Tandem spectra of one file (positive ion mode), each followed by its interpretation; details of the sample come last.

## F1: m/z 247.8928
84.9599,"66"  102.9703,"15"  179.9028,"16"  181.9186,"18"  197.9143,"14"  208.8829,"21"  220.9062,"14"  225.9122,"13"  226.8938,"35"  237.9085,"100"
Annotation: Reads as inorganic or metal-containing ion. RT = 12.1 min

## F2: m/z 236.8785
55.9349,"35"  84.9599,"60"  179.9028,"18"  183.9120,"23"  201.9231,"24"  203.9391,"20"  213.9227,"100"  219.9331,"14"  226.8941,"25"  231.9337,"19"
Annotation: Reads as inorganic or metal-containing ion. RT = 12.2 min

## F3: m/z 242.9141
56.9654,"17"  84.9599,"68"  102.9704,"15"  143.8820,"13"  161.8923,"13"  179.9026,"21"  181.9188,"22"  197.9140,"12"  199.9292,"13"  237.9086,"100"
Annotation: Reads as inorganic or metal-containing ion. RT = 12.0 min

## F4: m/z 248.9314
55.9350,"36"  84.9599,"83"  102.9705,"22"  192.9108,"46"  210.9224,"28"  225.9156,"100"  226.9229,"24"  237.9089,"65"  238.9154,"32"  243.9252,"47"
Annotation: Reads as inorganic or metal-containing ion. RT = 12.2 min

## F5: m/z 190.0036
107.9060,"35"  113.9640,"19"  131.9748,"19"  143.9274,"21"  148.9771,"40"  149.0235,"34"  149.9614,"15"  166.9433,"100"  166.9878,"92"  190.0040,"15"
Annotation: Reads as inorganic or metal-containing ion. RT = 12.2 min

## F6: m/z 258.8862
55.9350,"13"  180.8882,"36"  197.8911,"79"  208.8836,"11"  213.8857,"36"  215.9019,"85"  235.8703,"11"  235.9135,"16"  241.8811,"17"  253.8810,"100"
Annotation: Reads as inorganic or metal-containing ion. RT = 12.2 min

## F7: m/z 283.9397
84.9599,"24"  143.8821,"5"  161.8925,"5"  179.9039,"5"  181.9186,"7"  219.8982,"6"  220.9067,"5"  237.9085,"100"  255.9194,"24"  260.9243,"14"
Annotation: Reads as inorganic or metal-containing ion. RT = 12.1 min

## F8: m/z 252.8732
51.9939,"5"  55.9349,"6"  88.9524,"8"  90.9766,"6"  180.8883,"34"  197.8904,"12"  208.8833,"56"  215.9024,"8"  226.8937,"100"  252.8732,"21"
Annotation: Reads as inorganic or metal-containing ion. RT = 12.1 min

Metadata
Organism listed for the study: Bacteria
Acquired on: Q Exactive
Strain: JB232
Data set: Cheese culture extracts 20190516
Repository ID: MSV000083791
